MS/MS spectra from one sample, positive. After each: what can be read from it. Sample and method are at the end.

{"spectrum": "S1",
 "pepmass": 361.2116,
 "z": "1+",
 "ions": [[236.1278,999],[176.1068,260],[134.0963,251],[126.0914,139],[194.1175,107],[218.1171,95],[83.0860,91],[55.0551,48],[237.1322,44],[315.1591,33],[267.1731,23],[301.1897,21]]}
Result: Tentative formulas, best first: C20H29N2O4+ 0.57. The first would be C20H28N2O4 as [M+H]+. Under C20H29N2O4+: fragments: 236.1278 C13H18NO3+, 218.1171 C13H16NO2+, 194.1175 C11H16NO2+, 176.1068 C11H14NO+, 134.0963 C9H12N+, 126.0914 C7H12NO+, 83.0860 C6H11+, 55.0551 C4H7+. It comes off at 294 s.

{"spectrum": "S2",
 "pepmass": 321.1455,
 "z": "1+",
 "ions": [[321.1452,999,"C19H22NaO3+ (precursor)"],[303.1564,165],[274.2240,121],[123.0808,88,"C8H11O+ (loss of C11H11NaO2)"],[81.0706,79,"C6H9+"],[95.0860,62,"C7H11+"],[147.1172,59,"C11H15+ (loss of C8H7NaO3)"],[179.1430,56,"C12H19O+ (loss of C7H3NaO2)"],[119.0860,50,"C9H11+"],[193.1215,50,"C12H17O2+ (loss of C7H5NaO)"],[303.2332,47],[149.1328,47,"C11H17+ (loss of C8H5NaO3)"],[107.0858,45,"C8H11+"],[189.1650,44],[163.1479,42,"C12H19+ (loss of C7H3NaO3)"],[121.1012,41,"C9H13+"],[278.1905,41],[148.1205,39],[112.9181,38],[55.0550,37,"C4H7+"],[60.9336,30],[67.0037,29],[50.9514,29]]}
Result: Composition C19H22NaO3+; not identified further. Another ion of the same compound would help confirm this. It comes off at 295 s.

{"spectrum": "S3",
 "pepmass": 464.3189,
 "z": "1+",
 "ions": [[75.0269,999,"C3H7S+"],[108.0481,468,"C3H10NOS+"],[382.3096,287,"C26H40NO+ (loss of CH6O2S)"],[92.0535,278,"C3H10NS+"],[446.3096,158,"C27H44NO2S+ (loss of H2O)"],[428.2983,130,"C27H42NOS+ (loss of 2 H2O)"],[95.0860,128,"C7H11+"],[133.1013,102,"C10H13+"],[464.3210,95,"C27H46NO3S+ (precursor)"],[400.3199,89,"C26H42NO2+ (loss of CH4OS)"],[321.2579,82,"C24H33+ (loss of C3H13NO3S)"],[145.1009,77,"C11H13+"],[121.1014,74,"C9H13+"],[173.1323,73,"C13H17+"],[98.0604,70,"C5H8NO+"],[81.0702,69,"C6H9+"],[339.2679,66,"C24H35O+ (loss of C3H11NO2S)"],[416.3135,60],[417.8517,59],[225.1634,58,"C17H21+"],[198.0024,54],[344.7525,51],[60.9389,41]]}
Result: Best ion formula, uncertain: C27H46NO3S+. This scan alone may not settle the call. It comes off at 296 s.

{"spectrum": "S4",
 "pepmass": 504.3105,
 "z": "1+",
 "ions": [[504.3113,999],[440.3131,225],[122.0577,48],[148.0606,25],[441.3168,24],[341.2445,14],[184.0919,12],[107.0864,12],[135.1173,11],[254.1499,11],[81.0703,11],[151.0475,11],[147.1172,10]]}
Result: By mass alone: 148.0606 C5H10NO4+, 135.1173 C10H15+. It comes off at 296 s.

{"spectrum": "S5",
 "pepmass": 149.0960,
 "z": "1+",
 "ions": [[149.0960,999,"C10H13O+ (precursor)"],[121.1013,196,"C9H13+ (loss of CO)"],[93.0703,181,"C7H9+ (loss of C3H4O)"],[121.0286,92],[105.0702,90,"C8H9+ (loss of C2H4O)"],[79.0548,41,"C6H7+ (loss of C4H6O)"],[91.0547,38,"C7H7+ (loss of C3H6O)"],[123.0804,24,"C8H11O+ (loss of C2H2)"],[107.0858,20,"C8H11+ (loss of C2H2O)"],[65.0392,19,"C5H5+ (loss of C5H8O)"],[119.0857,17,"C9H11+ (loss of CH2O)"],[81.0704,15,"C6H9+ (loss of C4H4O)"],[93.0341,13,"C6H5O+ (loss of C4H8)"],[111.0444,11],[122.1047,11],[131.0855,11,"C10H11+ (loss of H2O)"],[103.0545,10,"C8H7+ (loss of C2H6O)"],[116.0624,8],[95.0497,8,"C6H7O+ (loss of C4H6)"],[121.0645,7],[106.0787,6],[94.0736,6],[107.0498,5],[133.0760,5],[67.0547,5]]}
Result: Likely formula C10H12O ([M+H]+, ion C10H13O+). It comes off at 297 s.
Ranked candidates for C10H12O [M+H]+: Mesitaldehyde, Cc1cc(C)c(C=O)c(C)c1 (0.04); Cuminaldehyde, CC(C)c1ccc(C=O)cc1 (0.03); 2,4,5-trimethylbenzaldehyde, Cc1cc(C)c(C=O)cc1C (0.03); other (0.90)

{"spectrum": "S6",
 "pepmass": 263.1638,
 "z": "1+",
 "ions": [[149.0961,999,"C10H13O+ (loss of C6H10O2)"],[263.1622,257,"C16H23O3+ (precursor)"],[146.0602,217],[223.1177,194],[217.1597,147,"C15H21O+ (loss of CH2O2)"],[81.0705,140,"C6H9+ (loss of C10H14O3)"],[232.1214,125],[203.1422,124,"C14H19O+ (loss of C2H4O2)"],[93.0701,114,"C7H9+ (loss of C9H14O3)"],[105.0702,94,"C8H9+ (loss of C8H14O3)"],[95.0858,90,"C7H11+ (loss of C9H12O3)"],[245.1529,87,"C16H21O2+ (loss of H2O)"],[109.1011,75,"C8H13+ (loss of C8H10O3)"],[107.0855,74,"C8H11+ (loss of C8H12O3)"],[56.9656,70],[169.0742,68],[150.0995,68],[65.9865,61]]}
Result: Likely formula C16H22O3 ([M+H]+, ion C16H23O3+). It comes off at 297 s.
Ranked candidates for C16H22O3 [M+H]+: Cc1cc(C)c2c(c1C)OC(C)(CCC(=O)O)CC2 (in silico) (0.06); CC(=CCc1c(O)cc(C)c(C)c1C)CCC(=O)O (0.05); other (0.89)

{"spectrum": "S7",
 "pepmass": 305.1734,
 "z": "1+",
 "ions": [[305.1748,999,"C18H25O4+ (precursor)"],[180.1017,213],[121.1012,180,"C9H13+ (loss of C9H12O4)"],[139.1119,69,"C9H15O+ (loss of C9H10O3)"],[95.0859,65,"C7H11+"],[241.1585,62,"C17H21O+ (loss of CH2O2 + H2O)"],[93.0704,61,"C7H9+"],[149.1326,52,"C11H17+ (loss of C7H8O4)"],[105.0702,52,"C8H9+"],[151.0757,48,"C9H11O2+ (loss of C9H14O2)"],[259.1693,47,"C17H23O2+ (loss of CH2O2)"],[81.0704,47,"C6H9+"],[213.1640,46,"C16H21+ (loss of C2H4O4)"],[107.0858,46,"C8H11+ (loss of C10H14O4)"],[135.1172,44,"C10H15+ (loss of C8H10O4)"],[109.1011,42,"C8H13+ (loss of C10H12O4)"],[159.1167,40,"C12H15+ (loss of C6H10O4)"],[119.0858,36,"C9H11+ (loss of C9H14O4)"],[157.1011,34,"C12H13+ (loss of C6H12O4)"],[147.1173,33,"C11H15+ (loss of C7H10O4)"],[145.1008,30,"C11H13+ (loss of C7H12O4)"],[121.0647,30,"C8H9O+ (loss of C10H16O3)"],[123.1174,29,"C9H15+ (loss of C9H10O4)"],[133.1013,28,"C10H13+ (loss of C8H12O4)"],[173.1329,27,"C13H17+ (loss of C5H8O4)"],[287.2017,27],[163.0748,27,"C10H11O2+ (loss of C8H14O2)"],[203.1067,24,"C13H15O2+ (loss of C5H10O2)"]]}
Result: Best ion formula, uncertain: C18H25O4+. It comes off at 300 s.

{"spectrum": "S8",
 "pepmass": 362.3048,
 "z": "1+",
 "ions": [[362.3050,999,"C23H40NO2+ (precursor)"],[91.0547,486,"C7H7+"],[270.2424,264,"C16H32NO2+ (loss of C7H8)"],[58.0659,170,"C3H8N+"],[119.0855,44,"C9H11+"],[271.2462,15],[135.1168,12],[273.1918,11]]}
Result: Likely C[N+](C)(CCCCCCCCCCCCCC(=O)O)Cc1ccccc1 or a close isomer (C23H40NO2, [M]+). Class: Benzene and substituted derivatives. It comes off at 301 s.
Ranked candidates for C23H40NO2 [M]+: C[N+](C)(CCCCCCCCCCCCCC(=O)O)Cc1ccccc1 (0.77); other (0.23)

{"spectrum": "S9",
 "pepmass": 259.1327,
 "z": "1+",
 "ions": [[259.1335,999,"C16H19O3+ (precursor)"],[225.1320,509],[231.1378,490,"C15H19O2+ (loss of CO)"],[241.1221,393,"C16H17O2+ (loss of H2O)"],[165.0909,391,"C10H13O2+ (loss of C6H6O)"],[215.1060,350,"C14H15O2+ (loss of C2H4O)"],[189.0911,311,"C12H13O2+ (loss of C4H6O)"],[217.1213,213],[203.1074,166,"C13H15O2+ (loss of C3H4O)"],[151.0757,163,"C9H11O2+ (loss of C7H8O)"],[213.1281,154,"C15H17O+ (loss of CH2O2)"],[136.1123,147],[226.0992,137,"C15H14O2+•"],[81.0707,123,"C6H9+ (loss of C10H10O3)"],[216.1284,108],[224.1255,106],[95.0863,101,"C7H11+ (loss of C9H8O3)"],[189.1279,93,"C13H17O+ (loss of C3H2O2)"],[185.1331,90,"C14H17+ (loss of C2H2O3)"],[171.1162,89,"C13H15+ (loss of C3H4O3)"],[105.0707,87,"C8H9+ (loss of C8H10O3)"],[107.0859,80,"C8H11+ (loss of C8H8O3)"],[109.1018,80,"C8H13+ (loss of C8H6O3)"],[213.1637,79],[202.0993,79,"C13H14O2+•"],[199.1126,75,"C14H15O+ (loss of C2H4O2)"],[175.0754,72,"C11H11O2+ (loss of C5H8O)"],[149.1322,70]]}
Result: Composition C16H19O3+; not identified further. It comes off at 301 s.
Ranked candidates for C16H20O4 [M+H-H2O]+: CC(=CCC1=C(C)C(=O)C(C)=C(C)C1=O)CCC(=O)O (0.22); Cc1c(C)c(O)c(C=CC2(C)CCC(=O)O2)c(C)c1O (0.14); other (0.64)

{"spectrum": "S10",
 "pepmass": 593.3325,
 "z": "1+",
 "ions": [[180.1019,999,"C10H14NO2+"],[140.0679,269],[299.1745,247,"C18H23N2O2+"],[136.1120,231,"C9H14N+"],[303.1697,192,"C17H23N2O3+"],[347.1603,164,"C18H23N2O5+"],[259.1807,108,"C16H23N2O+"],[124.0760,79,"C7H10NO+"],[593.3323,63,"C33H45N4O6+ (precursor)"],[554.2152,58],[301.1535,57],[562.1115,54],[300.1838,53],[203.2469,39],[59.9051,35]]}
Result: [M+H]+ of C33H44N4O6; best candidate, uncertain: Urobilinogen, CCC1=C(C)C(Cc2[nH]c(Cc3[nH]c(CC4NC(=O)C(C)=C4CC)c(C)c3CCC(=O)O)c(CCC(=O)O)c2C)NC1=O. Class: Tetrapyrroles and derivatives. It comes off at 302 s.
Ranked candidates for C33H44N4O6 [M+H]+: Urobilinogen, CCC1=C(C)C(Cc2[nH]c(Cc3[nH]c(CC4NC(=O)C(C)=C4CC)c(C)c3CCC(=O)O)c(CCC(=O)O)c2C)NC1=O (0.59); CCC1=C(C)C(Cc2[nH]c(Cc3[nH]c(CC4NC(=O)C(CC)=C4C)c(C)c3CCC(=O)O)c(CCC(=O)O)c2C)NC1=O (0.08); other (0.33)

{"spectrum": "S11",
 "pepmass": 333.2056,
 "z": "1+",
 "ions": [[333.2046,999,"C20H29O4+ (precursor)"],[287.1988,360],[191.1063,292,"C12H15O2+ (loss of C8H14O2)"],[151.0751,207,"C9H11O2+ (loss of C11H18O2)"],[269.1896,206,"C19H25O+ (loss of CH2O2 + H2O)"],[315.1955,193,"C20H27O3+ (loss of H2O)"],[241.1957,126,"C18H25+ (loss of C2H4O4)"],[185.1320,101,"C14H17+ (loss of C6H12O4)"],[133.1010,97,"C10H13+"],[95.0859,95,"C7H11+"],[121.1012,91,"C9H13+"],[177.0908,88,"C11H13O2+ (loss of C9H16O2)"],[314.1830,85],[81.0705,84,"C6H9+"],[189.0913,81,"C12H13O2+ (loss of C8H16O2)"],[109.1014,79,"C8H13+"],[135.0810,75,"C9H11O+ (loss of C11H18O3)"],[205.1229,73,"C13H17O2+ (loss of C7H12O2)"],[165.0901,71],[93.0700,69,"C7H9+"],[105.0697,63,"C8H9+"],[85.0656,62,"C5H9O+"],[67.9351,58]]}
Result: Likely formula C20H28O4 ([M+H]+, ion C20H29O4+). It comes off at 304 s.
Ranked candidates for C20H28O4 [M+H]+: 7'-carboxy-gamma-tocotrienol, CC(=CCCC1(C)CCc2cc(O)c(C)c(C)c2O1)CCC(=O)O (0.39); CCOC(=O)C(C)=CCCC1(C)CCc2cc(O)c(C)c(C)c2O1 (0.11); other (0.50)

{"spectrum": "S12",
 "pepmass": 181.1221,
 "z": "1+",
 "ions": [[121.1013,999,"C9H13+ (loss of C2H4O2)"],[163.1116,196,"C11H15O+ (loss of H2O)"],[93.0703,157,"C7H9+ (loss of C4H8O2)"],[138.0912,94],[120.0810,87],[119.0857,87,"C9H11+ (loss of C2H6O2)"],[135.1168,75,"C10H15+ (loss of CH2O2)"],[107.0858,67,"C8H11+ (loss of C3H6O2)"],[181.1221,62,"C11H17O2+ (precursor)"],[145.1011,55,"C11H13+ (loss of 2 H2O)"],[122.1046,50],[162.0911,36],[81.0704,35],[79.0548,32],[67.0549,21],[136.1118,20]]}
Result: Likely formula C11H16O2 ([M+H]+, ion C11H17O2+). It comes off at 307 s.

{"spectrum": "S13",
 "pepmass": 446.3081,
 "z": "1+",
 "ions": [[75.0269,999,"C3H7S+"],[428.2968,441,"C27H42NOS+ (loss of H2O)"],[92.0532,286,"C3H10NS+"],[337.2521,260,"C24H33O+ (loss of C3H11NOS)"],[319.2416,170,"C24H31+ (loss of C3H13NO2S)"],[174.0946,136,"C8H16NOS+"],[209.1317,134,"C16H17+"],[227.1432,117,"C16H19O+"],[213.1637,112,"C16H21+"],[446.3090,105,"C27H44NO2S+ (precursor)"],[81.0704,94,"C6H9+"],[159.1164,87,"C12H15+"],[429.2986,85],[429.2088,75],[199.1478,75,"C15H19+"],[227.1792,73,"C17H23+"],[107.0859,72,"C8H11+"],[133.1012,70,"C10H13+"],[95.0858,68,"C7H11+"],[121.1014,66,"C9H13+"],[145.1011,64,"C11H13+"],[161.1320,60,"C12H17+"],[109.1014,58,"C8H13+"],[119.0860,58,"C9H11+"],[211.1478,58,"C16H19+"],[147.1166,57,"C11H15+"],[185.1323,52,"C14H17+"],[171.1163,51,"C13H15+"]]}
Result: [M+H-2H2O]+ of C27H47NO4S; best candidate, uncertain: CSCCNC(=O)CCC(C)C1CCC2C3C(O)CC4CC(O)CCC4(C)C3CC(O)C12C. It comes off at 308 s.
Ranked candidates for C27H47NO4S [M+H-2H2O]+: CSCCNC(=O)CCC(C)C1CCC2C3C(O)CC4CC(O)CCC4(C)C3CC(O)C12C (0.67); other (0.33)

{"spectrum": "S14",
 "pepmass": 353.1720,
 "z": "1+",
 "ions": [[353.1721,999,"C20H26NaO4+ (precursor)"],[335.2377,59],[95.0860,36,"C7H11+"],[211.1478,24,"C16H19+ (loss of C4H7NaO4)"],[157.1010,21,"C12H13+ (loss of C8H13NaO4)"],[145.1010,21,"C11H13+"],[159.1164,20,"C12H15+ (loss of C8H11NaO4)"],[105.0702,18,"C8H9+"],[171.1167,17,"C13H15+ (loss of C7H11NaO4)"],[317.2266,17],[131.0855,16,"C10H11+"],[235.1491,15,"C18H19+ (loss of C2H7NaO4)"],[161.1324,14,"C12H17+ (loss of C8H9NaO4)"],[133.1008,14,"C10H13+"],[253.1938,14],[241.1591,13,"C17H21O+ (loss of C3H5NaO3)"],[197.1330,13,"C15H17+ (loss of C5H9NaO4)"],[125.0963,12,"C8H13O+"],[185.1324,12,"C14H17+ (loss of C6H9NaO4)"],[109.1018,12,"C8H13+"],[121.1017,12,"C9H13+"],[253.1581,11,"C18H21O+ (loss of C2H5NaO3)"],[227.1427,11,"C16H19O+ (loss of C4H7NaO3)"],[143.0856,10,"C11H11+"],[119.0857,10,"C9H11+"],[81.0704,10,"C6H9+"],[183.1164,9,"C14H15+ (loss of C6H11NaO4)"],[123.1176,9,"C9H15+"]]}
Result: Best ion formula, uncertain: C20H26NaO4+. This scan alone may not settle the call. It comes off at 311 s.

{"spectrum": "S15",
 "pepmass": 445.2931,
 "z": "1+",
 "ions": [[445.2936,999,"C27H41O5+ (precursor)"],[95.0862,111,"C7H11+"],[109.1016,93,"C8H13+"],[81.0704,92,"C6H9+"],[107.0858,90,"C8H11+"],[149.0964,80,"C10H13O+"],[381.2772,77],[145.1011,63,"C11H13+"],[69.0706,59,"C5H9+"],[105.0703,57,"C8H9+"],[427.2838,57,"C27H39O4+ (loss of H2O)"],[133.1014,57,"C10H13+"],[399.2858,56],[135.1168,55,"C10H15+"],[123.1173,51,"C9H15+"],[90.0556,51],[147.1171,51,"C11H15+"],[239.1812,48],[121.1013,47,"C9H13+"],[161.1321,45,"C12H17+"],[249.7499,43],[425.8105,42],[175.1472,41],[79.0543,39,"C6H7+"],[119.0856,35,"C9H11+"],[64.0016,30]]}
Result: Composition C27H41O5+; not identified further. This scan alone may not settle the call. It comes off at 316 s.

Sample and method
Source: Rattus norvegicus
Instrument: Q Exactive
Study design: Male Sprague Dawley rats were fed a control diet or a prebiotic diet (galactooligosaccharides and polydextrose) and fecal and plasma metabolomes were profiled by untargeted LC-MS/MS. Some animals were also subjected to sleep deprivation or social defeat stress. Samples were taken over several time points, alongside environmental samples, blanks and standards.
Sample: method: C18 reverse phase, positive mode, Q Exactive; strain: Sprague Dawley; treatment: control diet; latitude and longitude as deposited: 42.06 N, 87.67 W; time: time point 2; extract: methanol-water methanol-water (1:1); material: feces
Project: ONR Primary - Stool and Plasma
